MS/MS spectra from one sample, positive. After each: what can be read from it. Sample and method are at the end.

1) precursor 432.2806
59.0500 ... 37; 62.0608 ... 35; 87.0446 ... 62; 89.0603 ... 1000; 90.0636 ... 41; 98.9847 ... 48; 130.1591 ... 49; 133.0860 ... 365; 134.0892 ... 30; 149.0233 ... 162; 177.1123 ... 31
Low-mass fragments fit 89.0603 C4H9O2+, 87.0446 C4H7O2+. No formula scored well. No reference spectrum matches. Retention 70.8 min.

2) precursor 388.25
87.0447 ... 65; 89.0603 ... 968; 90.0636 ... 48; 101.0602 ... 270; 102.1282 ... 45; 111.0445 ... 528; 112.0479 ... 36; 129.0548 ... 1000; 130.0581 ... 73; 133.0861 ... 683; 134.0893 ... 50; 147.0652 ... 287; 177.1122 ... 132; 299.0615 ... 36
Low-mass fragments fit 129.0548 C6H9O3+, 111.0445 C6H7O2+, 101.0602 C5H9O2+, 89.0603 C4H9O2+, 87.0447 C4H7O2+. No formula scored well. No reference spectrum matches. Retention 70.6 min.

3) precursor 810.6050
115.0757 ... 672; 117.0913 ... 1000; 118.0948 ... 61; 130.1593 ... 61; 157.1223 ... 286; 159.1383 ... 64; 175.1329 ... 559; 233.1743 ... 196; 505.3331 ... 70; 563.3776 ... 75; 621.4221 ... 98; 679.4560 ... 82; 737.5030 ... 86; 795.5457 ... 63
Low-mass fragments fit 159.1383 C9H19O2+, 130.1593 C8H20N+, 117.0913 C6H13O2+, 115.0757 C6H11O2+. No formula scored well. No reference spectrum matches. Retention 71.1 min.

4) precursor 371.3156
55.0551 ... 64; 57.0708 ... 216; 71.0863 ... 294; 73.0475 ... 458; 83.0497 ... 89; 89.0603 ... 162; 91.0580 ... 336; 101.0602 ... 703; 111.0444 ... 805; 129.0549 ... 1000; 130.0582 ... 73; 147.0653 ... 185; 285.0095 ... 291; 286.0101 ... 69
Low-mass fragments fit 129.0549 C6H9O3+, 111.0444 C6H7O2+, 101.0602 C5H9O2+, 89.0603 C4H9O2+, 83.0497 C5H7O+, 71.0863 C5H11+. No formula scored well. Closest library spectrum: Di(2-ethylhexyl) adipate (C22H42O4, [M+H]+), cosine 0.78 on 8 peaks; too weak to name it. Retention 70.7 min.

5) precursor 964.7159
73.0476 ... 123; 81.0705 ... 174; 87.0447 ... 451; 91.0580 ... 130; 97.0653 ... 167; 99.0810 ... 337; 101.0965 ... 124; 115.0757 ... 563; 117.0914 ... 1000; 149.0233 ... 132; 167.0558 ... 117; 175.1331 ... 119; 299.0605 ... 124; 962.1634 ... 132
Low-mass fragments fit 117.0914 C6H13O2+, 115.0757 C6H11O2+, 101.0965 C6H13O+, 99.0810 C6H11O+, 97.0653 C6H9O+, 87.0447 C4H7O2+, 81.0705 C6H9+. No formula scored well. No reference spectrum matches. Retention 71.0 min.

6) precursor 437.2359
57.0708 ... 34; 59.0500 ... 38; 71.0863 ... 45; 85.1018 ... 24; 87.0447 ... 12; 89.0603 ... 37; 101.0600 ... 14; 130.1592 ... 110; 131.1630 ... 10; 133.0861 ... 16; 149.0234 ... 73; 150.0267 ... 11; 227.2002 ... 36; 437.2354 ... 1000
Low-mass fragments fit 130.1592 C8H20N+, 101.0600 C5H9O2+, 89.0603 C4H9O2+, 87.0447 C4H7O2+, 85.1018 C6H13+, 71.0863 C5H11+, 59.0500 C3H7O+. No formula scored well. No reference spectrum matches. Retention 70.6 min.

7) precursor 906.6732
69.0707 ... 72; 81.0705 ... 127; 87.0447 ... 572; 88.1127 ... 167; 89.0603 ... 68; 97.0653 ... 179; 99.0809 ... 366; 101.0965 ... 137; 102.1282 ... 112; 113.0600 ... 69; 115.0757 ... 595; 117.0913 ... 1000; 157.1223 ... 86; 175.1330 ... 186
Low-mass fragments fit 117.0913 C6H13O2+, 115.0757 C6H11O2+, 113.0600 C6H9O2+, 102.1282 C6H16N+, 101.0965 C6H13O+, 99.0809 C6H11O+, 97.0653 C6H9O+, 89.0603 C4H9O2+, 88.1127 C5H14N+, 87.0447 C4H7O2+, 81.0705 C6H9+, 69.0707 C5H9+. No formula scored well. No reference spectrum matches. Retention 70.6 min.

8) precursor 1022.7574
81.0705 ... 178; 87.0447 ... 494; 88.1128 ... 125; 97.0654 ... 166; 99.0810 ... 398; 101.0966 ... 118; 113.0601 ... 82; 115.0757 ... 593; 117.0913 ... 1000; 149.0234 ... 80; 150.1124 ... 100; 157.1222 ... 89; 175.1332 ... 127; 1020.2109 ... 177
Low-mass fragments fit 117.0913 C6H13O2+, 115.0757 C6H11O2+, 113.0601 C6H9O2+, 101.0966 C6H13O+, 99.0810 C6H11O+, 97.0654 C6H9O+, 88.1128 C5H14N+, 87.0447 C4H7O2+, 81.0705 C6H9+. No formula scored well. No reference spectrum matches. Retention 71.1 min.

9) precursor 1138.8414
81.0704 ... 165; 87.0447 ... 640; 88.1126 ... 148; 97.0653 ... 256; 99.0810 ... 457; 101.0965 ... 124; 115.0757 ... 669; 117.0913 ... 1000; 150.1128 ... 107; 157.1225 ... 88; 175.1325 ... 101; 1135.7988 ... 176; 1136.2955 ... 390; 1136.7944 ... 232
Low-mass fragments fit 150.1128 C6H16NO3+, 117.0913 C6H13O2+, 115.0757 C6H11O2+, 101.0965 C6H13O+, 99.0810 C6H11O+, 97.0653 C6H9O+, 88.1126 C5H14N+, 87.0447 C4H7O2+, 81.0704 C6H9+. No formula scored well. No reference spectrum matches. Retention 70.7 min.

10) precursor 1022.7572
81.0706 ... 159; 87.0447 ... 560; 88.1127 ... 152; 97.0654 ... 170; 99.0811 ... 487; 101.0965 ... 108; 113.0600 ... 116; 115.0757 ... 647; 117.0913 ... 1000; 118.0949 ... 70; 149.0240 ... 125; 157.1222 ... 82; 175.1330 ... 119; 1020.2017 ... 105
Low-mass fragments fit 117.0913 C6H13O2+, 115.0757 C6H11O2+, 113.0600 C6H9O2+, 101.0965 C6H13O+, 99.0811 C6H11O+, 97.0654 C6H9O+, 88.1127 C5H14N+, 87.0447 C4H7O2+, 81.0706 C6H9+. No formula scored well. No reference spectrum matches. Retention 70.6 min.

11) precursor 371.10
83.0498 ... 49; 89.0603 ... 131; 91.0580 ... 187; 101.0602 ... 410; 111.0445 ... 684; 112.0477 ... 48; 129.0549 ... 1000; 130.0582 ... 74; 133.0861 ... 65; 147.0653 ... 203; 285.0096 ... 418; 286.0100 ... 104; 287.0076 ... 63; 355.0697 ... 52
Low-mass fragments fit 129.0549 C6H9O3+, 111.0445 C6H7O2+, 101.0602 C5H9O2+, 89.0603 C4H9O2+. No formula scored well. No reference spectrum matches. Retention 70.6 min.

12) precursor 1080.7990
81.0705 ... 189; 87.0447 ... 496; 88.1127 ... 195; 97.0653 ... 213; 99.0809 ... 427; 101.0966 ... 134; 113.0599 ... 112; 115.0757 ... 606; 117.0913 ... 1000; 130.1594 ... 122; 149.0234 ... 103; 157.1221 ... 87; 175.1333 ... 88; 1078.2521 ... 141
Low-mass fragments fit 130.1594 C8H20N+, 117.0913 C6H13O2+, 115.0757 C6H11O2+, 113.0599 C6H9O2+, 101.0966 C6H13O+, 99.0809 C6H11O+, 97.0653 C6H9O+, 88.1127 C5H14N+, 87.0447 C4H7O2+, 81.0705 C6H9+. No formula scored well. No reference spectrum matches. Retention 70.7 min.

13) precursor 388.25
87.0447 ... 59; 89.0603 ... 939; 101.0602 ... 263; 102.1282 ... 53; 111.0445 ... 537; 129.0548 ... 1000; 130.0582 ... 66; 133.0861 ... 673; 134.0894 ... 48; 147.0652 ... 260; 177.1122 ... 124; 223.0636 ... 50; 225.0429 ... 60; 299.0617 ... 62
Low-mass fragments fit 129.0548 C6H9O3+, 111.0445 C6H7O2+, 102.1282 C6H16N+, 101.0602 C5H9O2+, 89.0603 C4H9O2+, 87.0447 C4H7O2+. No formula scored well. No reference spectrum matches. Retention 70.9 min.

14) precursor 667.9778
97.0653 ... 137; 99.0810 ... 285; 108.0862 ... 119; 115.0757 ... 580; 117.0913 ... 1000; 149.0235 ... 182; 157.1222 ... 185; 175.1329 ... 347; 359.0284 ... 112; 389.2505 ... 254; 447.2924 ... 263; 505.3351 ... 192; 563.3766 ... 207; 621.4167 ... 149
Low-mass fragments fit 117.0913 C6H13O2+, 115.0757 C6H11O2+, 99.0810 C6H11O+, 97.0653 C6H9O+. No formula scored well. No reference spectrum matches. Retention 70.6 min.

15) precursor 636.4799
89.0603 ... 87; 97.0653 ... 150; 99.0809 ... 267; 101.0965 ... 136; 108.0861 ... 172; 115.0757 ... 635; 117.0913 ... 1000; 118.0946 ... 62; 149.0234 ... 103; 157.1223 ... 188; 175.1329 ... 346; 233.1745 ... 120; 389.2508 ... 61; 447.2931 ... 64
Low-mass fragments fit 117.0913 C6H13O2+, 115.0757 C6H11O2+, 101.0965 C6H13O+, 99.0809 C6H11O+, 97.0653 C6H9O+, 89.0603 C4H9O2+. No formula scored well. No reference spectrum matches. Retention 70.7 min.

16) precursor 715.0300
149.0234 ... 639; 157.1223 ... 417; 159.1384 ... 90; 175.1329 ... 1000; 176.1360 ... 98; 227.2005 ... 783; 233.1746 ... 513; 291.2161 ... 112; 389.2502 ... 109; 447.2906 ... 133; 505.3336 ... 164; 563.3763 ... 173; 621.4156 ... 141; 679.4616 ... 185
Low-mass fragments fit 159.1384 C9H19O2+. No formula scored well. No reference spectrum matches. Retention 70.9 min.

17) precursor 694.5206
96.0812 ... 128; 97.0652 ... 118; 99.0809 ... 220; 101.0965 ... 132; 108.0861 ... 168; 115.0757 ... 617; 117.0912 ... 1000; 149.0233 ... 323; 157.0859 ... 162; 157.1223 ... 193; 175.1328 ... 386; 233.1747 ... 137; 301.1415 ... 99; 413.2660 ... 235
Low-mass fragments fit 117.0912 C6H13O2+, 115.0757 C6H11O2+, 101.0965 C6H13O+, 99.0809 C6H11O+, 97.0652 C6H9O+, 96.0812 C6H10N+. No formula scored well. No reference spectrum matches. Retention 70.8 min.

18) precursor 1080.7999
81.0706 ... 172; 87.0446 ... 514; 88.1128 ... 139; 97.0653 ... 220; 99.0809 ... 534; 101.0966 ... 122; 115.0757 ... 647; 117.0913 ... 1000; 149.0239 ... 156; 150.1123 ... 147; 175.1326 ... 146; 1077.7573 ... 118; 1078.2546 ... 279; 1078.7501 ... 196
Low-mass fragments fit 117.0913 C6H13O2+, 115.0757 C6H11O2+, 101.0966 C6H13O+, 99.0809 C6H11O+, 97.0653 C6H9O+, 88.1128 C5H14N+, 87.0446 C4H7O2+, 81.0706 C6H9+. No formula scored well. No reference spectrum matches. Retention 70.9 min.

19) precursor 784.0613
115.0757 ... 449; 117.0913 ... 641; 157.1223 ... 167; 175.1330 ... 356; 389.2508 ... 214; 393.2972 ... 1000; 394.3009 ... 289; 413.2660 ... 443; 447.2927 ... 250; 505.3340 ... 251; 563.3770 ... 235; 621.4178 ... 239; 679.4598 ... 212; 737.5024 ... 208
Low-mass fragments fit 117.0913 C6H13O2+, 115.0757 C6H11O2+. No formula scored well. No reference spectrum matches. Retention 70.7 min.

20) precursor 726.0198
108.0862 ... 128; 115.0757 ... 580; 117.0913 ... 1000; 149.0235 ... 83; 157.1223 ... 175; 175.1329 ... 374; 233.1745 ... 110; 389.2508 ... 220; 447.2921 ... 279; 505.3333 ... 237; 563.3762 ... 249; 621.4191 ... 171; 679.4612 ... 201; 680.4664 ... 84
Low-mass fragments fit 117.0913 C6H13O2+, 115.0757 C6H11O2+. No formula scored well. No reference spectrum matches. Retention 70.9 min.

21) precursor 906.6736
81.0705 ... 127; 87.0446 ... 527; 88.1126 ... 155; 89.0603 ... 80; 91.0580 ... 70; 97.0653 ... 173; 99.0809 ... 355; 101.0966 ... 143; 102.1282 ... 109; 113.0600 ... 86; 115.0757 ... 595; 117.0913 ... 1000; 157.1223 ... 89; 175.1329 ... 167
Low-mass fragments fit 117.0913 C6H13O2+, 115.0757 C6H11O2+, 113.0600 C6H9O2+, 102.1282 C6H16N+, 101.0966 C6H13O+, 99.0809 C6H11O+, 97.0653 C6H9O+, 89.0603 C4H9O2+, 88.1126 C5H14N+, 87.0446 C4H7O2+, 81.0705 C6H9+. No formula scored well. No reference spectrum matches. Retention 71.0 min.

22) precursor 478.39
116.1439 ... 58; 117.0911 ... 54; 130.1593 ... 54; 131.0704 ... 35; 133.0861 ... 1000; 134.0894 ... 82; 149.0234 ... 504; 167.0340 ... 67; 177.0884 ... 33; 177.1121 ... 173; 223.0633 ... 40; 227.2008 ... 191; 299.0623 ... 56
Low-mass fragments fit 130.1593 C8H20N+, 117.0911 C6H13O2+, 116.1439 C7H18N+. No formula scored well. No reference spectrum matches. Retention 70.6 min.

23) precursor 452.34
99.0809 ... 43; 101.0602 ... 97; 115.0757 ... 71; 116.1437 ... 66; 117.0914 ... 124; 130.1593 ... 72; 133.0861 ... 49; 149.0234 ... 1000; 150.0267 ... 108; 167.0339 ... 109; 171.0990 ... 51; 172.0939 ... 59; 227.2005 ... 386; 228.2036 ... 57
Low-mass fragments fit 130.1593 C8H20N+, 117.0914 C6H13O2+, 116.1437 C7H18N+, 115.0757 C6H11O2+, 101.0602 C5H9O2+. No formula scored well. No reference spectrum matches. Retention 70.6 min.

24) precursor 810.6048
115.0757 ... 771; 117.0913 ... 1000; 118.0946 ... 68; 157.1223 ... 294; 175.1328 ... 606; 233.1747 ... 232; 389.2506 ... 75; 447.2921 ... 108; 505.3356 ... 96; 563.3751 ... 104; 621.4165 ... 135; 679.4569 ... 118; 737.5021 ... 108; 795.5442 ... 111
Low-mass fragments fit 117.0913 C6H13O2+, 115.0757 C6H11O2+. No formula scored well. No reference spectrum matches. Retention 70.7 min.

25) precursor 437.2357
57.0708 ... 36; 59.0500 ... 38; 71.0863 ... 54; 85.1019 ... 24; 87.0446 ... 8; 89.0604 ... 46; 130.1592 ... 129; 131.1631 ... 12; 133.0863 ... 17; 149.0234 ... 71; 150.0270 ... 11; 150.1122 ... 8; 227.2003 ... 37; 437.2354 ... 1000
Low-mass fragments fit 130.1592 C8H20N+, 89.0604 C4H9O2+, 87.0446 C4H7O2+, 85.1019 C6H13+, 71.0863 C5H11+, 59.0500 C3H7O+. No formula scored well. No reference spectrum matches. Retention 70.8 min.

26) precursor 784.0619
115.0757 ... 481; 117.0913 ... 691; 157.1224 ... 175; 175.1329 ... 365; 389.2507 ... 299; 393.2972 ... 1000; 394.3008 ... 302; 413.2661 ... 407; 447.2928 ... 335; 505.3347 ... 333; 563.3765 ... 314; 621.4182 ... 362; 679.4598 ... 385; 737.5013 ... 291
Low-mass fragments fit 117.0913 C6H13O2+, 115.0757 C6H11O2+. No formula scored well. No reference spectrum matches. Retention 71.1 min.

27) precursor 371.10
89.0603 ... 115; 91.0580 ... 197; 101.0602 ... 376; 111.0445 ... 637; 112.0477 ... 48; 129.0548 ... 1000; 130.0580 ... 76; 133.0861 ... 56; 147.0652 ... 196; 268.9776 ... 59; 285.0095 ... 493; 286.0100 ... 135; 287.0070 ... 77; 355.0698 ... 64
Low-mass fragments fit 129.0548 C6H9O3+, 111.0445 C6H7O2+, 101.0602 C5H9O2+, 89.0603 C4H9O2+. No formula scored well. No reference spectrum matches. Retention 70.9 min.

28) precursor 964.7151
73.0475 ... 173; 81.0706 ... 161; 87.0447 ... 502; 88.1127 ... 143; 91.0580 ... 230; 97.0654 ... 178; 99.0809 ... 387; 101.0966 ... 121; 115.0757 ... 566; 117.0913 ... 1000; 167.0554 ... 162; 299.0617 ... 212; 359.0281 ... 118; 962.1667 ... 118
Low-mass fragments fit 117.0913 C6H13O2+, 115.0757 C6H11O2+, 101.0966 C6H13O+, 99.0809 C6H11O+, 97.0654 C6H9O+, 88.1127 C5H14N+, 87.0447 C4H7O2+, 81.0706 C6H9+. No formula scored well. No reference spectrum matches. Retention 70.6 min.

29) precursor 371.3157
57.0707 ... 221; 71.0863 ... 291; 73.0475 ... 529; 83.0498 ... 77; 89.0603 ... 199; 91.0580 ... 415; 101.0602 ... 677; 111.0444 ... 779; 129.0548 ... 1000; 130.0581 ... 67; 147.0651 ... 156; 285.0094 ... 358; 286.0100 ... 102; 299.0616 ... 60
Low-mass fragments fit 129.0548 C6H9O3+, 111.0444 C6H7O2+, 101.0602 C5H9O2+, 89.0603 C4H9O2+, 83.0498 C5H7O+, 71.0863 C5H11+, 57.0707 C4H9+. No formula scored well. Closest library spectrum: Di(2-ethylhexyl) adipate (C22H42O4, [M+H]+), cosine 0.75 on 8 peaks; too weak to name it. Retention 71.1 min.

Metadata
Sample origin: Entotheonella (enriched from Theonella swinhoei)
Instrument: Q Exactive
Data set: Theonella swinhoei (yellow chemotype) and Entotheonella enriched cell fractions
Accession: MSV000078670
